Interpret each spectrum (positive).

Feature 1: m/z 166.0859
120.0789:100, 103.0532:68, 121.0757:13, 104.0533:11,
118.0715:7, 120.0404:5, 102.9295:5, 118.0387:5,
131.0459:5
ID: Ion formula probably C9H12NO2+. This scan alone may not settle the call. Eluted at 0.5 min.

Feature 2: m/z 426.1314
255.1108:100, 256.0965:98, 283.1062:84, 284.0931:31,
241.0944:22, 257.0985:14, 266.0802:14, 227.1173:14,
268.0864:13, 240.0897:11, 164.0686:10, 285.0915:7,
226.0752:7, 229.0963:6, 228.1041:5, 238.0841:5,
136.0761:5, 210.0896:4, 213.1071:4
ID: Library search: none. Ranked ion formulas (unconfirmed): C18H24N3O7S+ (100% of fragment height). Eluted at 2.9 min.

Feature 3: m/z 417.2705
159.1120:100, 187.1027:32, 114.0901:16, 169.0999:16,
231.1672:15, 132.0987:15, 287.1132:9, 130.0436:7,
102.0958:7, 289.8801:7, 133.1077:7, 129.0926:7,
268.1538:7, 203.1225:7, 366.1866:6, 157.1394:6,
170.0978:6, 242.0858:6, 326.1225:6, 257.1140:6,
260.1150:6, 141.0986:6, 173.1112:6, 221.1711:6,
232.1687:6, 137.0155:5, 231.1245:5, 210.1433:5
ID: Ion formula probably C19H37N4O6+. Confidence 0.54. Eluted at 2.9 min.
Annotated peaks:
268.1538 = C14H22NO4+ (C5H15N3O2 lost)
257.1140 = C11H17N2O5+ (C8H20N2O lost)
210.1433 = C7H20N3O4+
169.0999 = C13H13+
159.1120 = C7H15N2O2+
133.1077 = C4H13N4O+

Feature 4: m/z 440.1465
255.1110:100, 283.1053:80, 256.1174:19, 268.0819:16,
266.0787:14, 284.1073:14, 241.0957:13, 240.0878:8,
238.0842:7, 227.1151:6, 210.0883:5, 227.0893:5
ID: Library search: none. Ranked ion formulas (unconfirmed): C19H26N3O7S+ (98% of fragment height). Eluted at 3.3 min.

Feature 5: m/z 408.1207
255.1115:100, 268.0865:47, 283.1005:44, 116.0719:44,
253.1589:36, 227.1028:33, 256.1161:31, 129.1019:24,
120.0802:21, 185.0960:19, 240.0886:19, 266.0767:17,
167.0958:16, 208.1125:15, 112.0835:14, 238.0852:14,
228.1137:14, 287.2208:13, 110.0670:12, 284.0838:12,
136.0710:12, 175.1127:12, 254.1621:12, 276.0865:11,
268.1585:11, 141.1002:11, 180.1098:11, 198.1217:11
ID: Likely formula C18H21N3O6S ([M+H]+, ion C18H22N3O6S+). This scan alone may not settle the call. Confidence 0.76. Eluted at 3.3 min.
Annotated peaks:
284.0838 = C15H14N3OS+ (C3H8O5 lost)
283.1005 = C14H19O4S+ (C4H3N3O2 lost)
276.0865 = C14H14NO5+ (C4H8N2OS lost)
266.0767 = C11H12N3O5+ (C7H10OS lost)
255.1115 = C15H15N2O2+ (C3H7NO4S lost)
228.1137 = C13H14N3O+ (C5H8O5S lost)
227.1028 = C10H15N2O4+ (C8H7NO2S lost)
198.1217 = C9H16N3O2+
185.0960 = C13H13O+
175.1127 = C12H15O+
136.0710 = C3H10N3O3+
129.1019 = C6H13N2O+
120.0802 = C8H10N+

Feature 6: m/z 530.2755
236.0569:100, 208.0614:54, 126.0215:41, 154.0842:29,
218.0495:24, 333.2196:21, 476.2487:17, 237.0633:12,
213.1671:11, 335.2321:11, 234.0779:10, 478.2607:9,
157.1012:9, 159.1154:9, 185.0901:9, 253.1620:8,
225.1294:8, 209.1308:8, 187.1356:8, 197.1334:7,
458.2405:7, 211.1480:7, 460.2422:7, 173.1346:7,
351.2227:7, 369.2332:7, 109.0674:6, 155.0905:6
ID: Ion formula probably C26H44NO8S+. Confidence 0.66. Eluted at 3.8 min.
Annotated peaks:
476.2487 = C26H38NO5S+ (3 H2O lost)
333.2196 = C24H29O+ (C2H15NO7S lost)
234.0779 = C9H16NO4S+
225.1294 = C13H21OS+
218.0495 = C8H12NO4S+
213.1671 = C13H25S+
211.1480 = C16H19+
209.1308 = C16H17+
208.0614 = C10H10NO4+
197.1334 = C15H17+
173.1346 = C10H21S+
159.1154 = C12H15+
157.1012 = C12H13+
126.0215 = C2H8NO3S+

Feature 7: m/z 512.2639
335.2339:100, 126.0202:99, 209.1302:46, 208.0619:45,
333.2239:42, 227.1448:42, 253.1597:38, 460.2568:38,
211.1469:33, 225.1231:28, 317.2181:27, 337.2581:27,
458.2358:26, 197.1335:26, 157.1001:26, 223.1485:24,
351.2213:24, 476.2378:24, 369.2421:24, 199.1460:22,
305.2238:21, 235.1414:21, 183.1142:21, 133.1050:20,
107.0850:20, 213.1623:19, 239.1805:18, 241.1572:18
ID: Likely formula C26H41NO7S ([M+H]+, ion C26H42NO7S+). Likely class: Steroids and steroid derivatives. This scan alone may not settle the call. Confidence 0.72. Eluted at 3.8 min.
Possible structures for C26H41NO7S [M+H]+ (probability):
CC(CCC(=O)NCCS(=O)(=O)O)C1CCC2C3C(=O)CC4CC(O)CCC4(C)C3CC(=O)C12C (in silico): 0.10
other: 0.90
Annotated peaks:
458.2358 = C26H36NO4S+ (3 H2O lost)
351.2213 = C17H35O5S+ (C9H7NO2 lost)
335.2339 = C24H31O+ (C2H11NO6S lost)
305.2238 = C23H29+
241.1572 = C17H21O+
227.1448 = C13H23OS+
223.1485 = C17H19+
213.1623 = C16H21+
211.1469 = C16H19+
208.0619 = C7H14NO4S+
197.1335 = C15H17+
157.1001 = C12H13+
133.1050 = C7H17S+
107.0850 = C8H11+

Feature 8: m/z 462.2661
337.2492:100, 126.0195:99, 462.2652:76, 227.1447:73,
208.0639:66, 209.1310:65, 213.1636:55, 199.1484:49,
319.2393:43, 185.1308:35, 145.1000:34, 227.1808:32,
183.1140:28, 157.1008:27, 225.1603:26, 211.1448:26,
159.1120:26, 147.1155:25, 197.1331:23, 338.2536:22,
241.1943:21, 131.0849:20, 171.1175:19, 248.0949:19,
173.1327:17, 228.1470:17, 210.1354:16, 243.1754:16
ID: Ion formula probably C26H40NO4S+. Confidence 0.64. Eluted at 4.1 min.
Annotated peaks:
462.2652 = C26H40NO4S+ precursor
337.2492 = C24H33O+ (C2H7NO3S lost)
319.2393 = C24H31+ (C2H9NO4S lost)
248.0949 = C10H18NO4S+
241.1943 = C18H25+
227.1447 = C13H23OS+
213.1636 = C16H21+
209.1310 = C16H17+
208.0639 = C7H14NO4S+
199.1484 = C15H19+
197.1331 = C15H17+
185.1308 = C14H17+
173.1327 = C13H17+
171.1175 = C13H15+
157.1008 = C12H13+
147.1155 = C11H15+
145.1000 = C11H13+
131.0849 = C10H11+
126.0195 = C5H4NO3+

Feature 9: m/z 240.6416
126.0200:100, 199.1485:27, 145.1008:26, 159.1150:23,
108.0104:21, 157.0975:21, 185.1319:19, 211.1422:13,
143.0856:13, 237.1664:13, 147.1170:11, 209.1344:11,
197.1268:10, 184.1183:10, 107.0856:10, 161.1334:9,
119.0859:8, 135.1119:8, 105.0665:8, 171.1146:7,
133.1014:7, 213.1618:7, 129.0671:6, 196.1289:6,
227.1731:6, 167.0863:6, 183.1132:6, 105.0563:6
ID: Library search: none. No formula scored well. Eluted at 4.2 min.

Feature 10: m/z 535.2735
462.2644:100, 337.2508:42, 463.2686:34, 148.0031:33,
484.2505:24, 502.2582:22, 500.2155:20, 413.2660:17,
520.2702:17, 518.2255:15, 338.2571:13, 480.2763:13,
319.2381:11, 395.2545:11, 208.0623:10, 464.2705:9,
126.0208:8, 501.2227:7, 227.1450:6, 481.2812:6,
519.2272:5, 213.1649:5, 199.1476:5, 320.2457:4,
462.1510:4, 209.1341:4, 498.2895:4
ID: Ion formula probably C27H44NaO7S+. Another ion of the same compound would help confirm this. Confidence 0.72. Eluted at 4.2 min.
Annotated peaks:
213.1649 = C16H21+
199.1476 = C15H19+

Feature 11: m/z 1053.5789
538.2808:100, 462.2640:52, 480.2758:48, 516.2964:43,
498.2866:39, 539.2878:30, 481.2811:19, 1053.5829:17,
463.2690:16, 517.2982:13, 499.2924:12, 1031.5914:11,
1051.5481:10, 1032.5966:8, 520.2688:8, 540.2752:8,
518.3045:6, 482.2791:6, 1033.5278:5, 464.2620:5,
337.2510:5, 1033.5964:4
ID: Composition C52H90N2NaO14S2+; not identified further. Likely class: Steroids and steroid derivatives. Confidence 1.00. Eluted at 4.2 min.

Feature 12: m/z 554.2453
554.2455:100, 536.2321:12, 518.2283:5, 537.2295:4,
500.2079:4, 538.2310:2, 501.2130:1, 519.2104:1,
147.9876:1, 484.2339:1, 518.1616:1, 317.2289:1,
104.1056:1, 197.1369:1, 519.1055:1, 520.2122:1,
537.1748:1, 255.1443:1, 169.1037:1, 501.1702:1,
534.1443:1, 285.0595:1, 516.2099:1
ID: Ion formula probably C29H36N3O8+. This scan alone may not settle the call. Eluted at 4.3 min.

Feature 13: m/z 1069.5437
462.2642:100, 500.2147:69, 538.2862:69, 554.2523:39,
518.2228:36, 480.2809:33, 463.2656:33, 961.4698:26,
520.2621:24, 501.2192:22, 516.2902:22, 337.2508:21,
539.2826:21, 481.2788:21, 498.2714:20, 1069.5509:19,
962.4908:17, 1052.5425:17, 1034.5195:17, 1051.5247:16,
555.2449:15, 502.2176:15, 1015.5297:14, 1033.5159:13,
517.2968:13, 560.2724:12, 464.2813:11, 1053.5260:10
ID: Ion formula probably C52H90KN2O14S2+. Another ion of the same compound would help confirm this. Confidence 0.75. Eluted at 4.3 min.
Annotated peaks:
1069.5509 = C52H90KN2O14S2+ precursor
1033.5159 = C52H86KN2O12S2+ (2 H2O lost)
962.4908 = C49H81KNO11S2+ (C3H9NO3 lost)

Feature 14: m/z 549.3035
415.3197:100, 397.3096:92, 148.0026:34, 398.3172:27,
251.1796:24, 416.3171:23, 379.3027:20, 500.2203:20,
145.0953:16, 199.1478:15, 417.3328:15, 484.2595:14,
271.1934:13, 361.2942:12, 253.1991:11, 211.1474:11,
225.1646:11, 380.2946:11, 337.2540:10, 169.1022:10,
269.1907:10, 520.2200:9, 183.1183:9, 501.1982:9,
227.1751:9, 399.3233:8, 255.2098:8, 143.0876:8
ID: Ion formula probably C27H49O9S+. This scan alone may not settle the call. Eluted at 4.4 min.

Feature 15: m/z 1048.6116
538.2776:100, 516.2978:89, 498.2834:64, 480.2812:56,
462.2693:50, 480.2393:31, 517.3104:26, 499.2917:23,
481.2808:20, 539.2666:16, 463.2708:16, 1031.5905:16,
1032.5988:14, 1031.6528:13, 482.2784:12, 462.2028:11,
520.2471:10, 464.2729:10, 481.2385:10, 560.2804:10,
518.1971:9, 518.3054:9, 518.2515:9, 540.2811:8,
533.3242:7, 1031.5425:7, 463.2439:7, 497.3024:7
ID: Composition C52H94N3O14S2+; not identified further. Another ion of the same compound would help confirm this. Confidence 0.92. Eluted at 4.4 min.
Annotated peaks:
1031.5905 = C52H91N2O14S2+ (NH3 lost)

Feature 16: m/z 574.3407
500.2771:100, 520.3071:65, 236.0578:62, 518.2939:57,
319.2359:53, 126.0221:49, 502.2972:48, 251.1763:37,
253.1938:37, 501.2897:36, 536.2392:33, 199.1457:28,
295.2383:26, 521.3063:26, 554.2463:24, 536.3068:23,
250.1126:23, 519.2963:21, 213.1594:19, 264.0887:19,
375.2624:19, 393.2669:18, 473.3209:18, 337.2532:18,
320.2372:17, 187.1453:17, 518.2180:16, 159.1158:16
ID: Likely CC(CCC(O)C(C)C(=O)NCCS(=O)(=O)O)C1CCC2C3C(O)CC4CC(O)CCC4(C)C3CC(O)C12C or a close isomer (C29H51NO8S, [M+H]+). Confidence 0.75. Eluted at 4.5 min.
Possible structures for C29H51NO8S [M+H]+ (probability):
CC(CCC(O)C(C)C(=O)NCCS(=O)(=O)O)C1CCC2C3C(O)CC4CC(O)CCC4(C)C3CC(O)C12C: 0.15
other: 0.85
Annotated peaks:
520.3071 = C29H46NO5S+ (3 H2O lost)
502.2972 = C29H44NO4S+ (H8O4 lost)
393.2669 = C20H41O5S+ (C9H11NO3 lost)
337.2532 = C21H37OS+
264.0887 = C10H18NO5S+
253.1938 = C19H25+
236.0578 = C8H14NO5S+
159.1158 = C12H15+
126.0221 = C2H8NO3S+

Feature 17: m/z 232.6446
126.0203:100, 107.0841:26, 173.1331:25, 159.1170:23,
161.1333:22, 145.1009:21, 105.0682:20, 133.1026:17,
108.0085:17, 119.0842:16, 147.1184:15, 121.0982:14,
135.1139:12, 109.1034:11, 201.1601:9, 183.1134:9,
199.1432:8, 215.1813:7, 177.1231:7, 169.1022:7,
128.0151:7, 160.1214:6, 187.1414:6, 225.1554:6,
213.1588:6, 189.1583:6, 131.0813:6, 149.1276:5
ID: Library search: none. No formula scored well. Eluted at 4.6 min.

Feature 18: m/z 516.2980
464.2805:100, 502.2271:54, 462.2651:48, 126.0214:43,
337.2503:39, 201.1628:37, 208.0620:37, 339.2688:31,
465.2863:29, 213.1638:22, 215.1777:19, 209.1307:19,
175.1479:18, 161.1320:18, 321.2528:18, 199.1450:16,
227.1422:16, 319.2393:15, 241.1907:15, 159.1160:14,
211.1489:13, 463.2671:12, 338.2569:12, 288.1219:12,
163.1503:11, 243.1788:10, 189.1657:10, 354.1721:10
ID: Composition C26H46NO7S+; not identified further. Likely class: Steroids and steroid derivatives. Confidence 0.98. Eluted at 4.7 min.
Annotated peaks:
462.2651 = C26H40NO4S+ (3 H2O lost)
354.1721 = C18H28NO4S+ (C8H18O3 lost)
337.2503 = C24H33O+ (C2H13NO6S lost)
319.2393 = C24H31+ (C2H15NO7S lost)
243.1788 = C14H27OS+
227.1422 = C16H19O+
215.1777 = C16H23+
213.1638 = C16H21+
211.1489 = C16H19+
209.1307 = C16H17+
208.0620 = C7H14NO4S+
201.1628 = C15H21+
189.1657 = C11H25S+
175.1479 = C13H19+
161.1320 = C12H17+
159.1160 = C12H15+
126.0214 = C2H8NO3S+

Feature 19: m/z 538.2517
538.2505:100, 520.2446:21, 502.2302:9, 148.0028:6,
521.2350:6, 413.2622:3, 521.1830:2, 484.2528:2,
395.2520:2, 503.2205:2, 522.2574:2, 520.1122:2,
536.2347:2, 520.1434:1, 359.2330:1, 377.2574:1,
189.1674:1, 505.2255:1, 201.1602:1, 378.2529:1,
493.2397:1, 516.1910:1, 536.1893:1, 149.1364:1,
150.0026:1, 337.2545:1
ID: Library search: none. Ranked ion formulas (unconfirmed): C27H35F3N3O5+ (73% of fragment height). Losses from the precursor: H2O to 520.2446, 2 H2O to 502.2302. Eluted at 4.7 min.

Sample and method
Source given for the study: animalia
Instrument: maXis
Preparation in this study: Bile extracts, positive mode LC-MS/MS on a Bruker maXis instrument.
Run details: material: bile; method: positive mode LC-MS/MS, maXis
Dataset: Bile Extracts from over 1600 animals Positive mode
